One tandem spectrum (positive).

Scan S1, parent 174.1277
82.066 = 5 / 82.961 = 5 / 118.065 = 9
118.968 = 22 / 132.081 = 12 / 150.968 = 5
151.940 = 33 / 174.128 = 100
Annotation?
Best ion formula, uncertain: C12H16N+. Retention time: 8.6 min.

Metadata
MS platform: Q Exactive
Study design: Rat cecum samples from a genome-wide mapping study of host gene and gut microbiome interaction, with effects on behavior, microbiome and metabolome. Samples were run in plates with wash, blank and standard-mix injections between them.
Run type: blank
Method: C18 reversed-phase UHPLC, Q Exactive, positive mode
Data set: SEED - Rat Cecum
Keywords: SEED, CMI, rat, cecum
Repository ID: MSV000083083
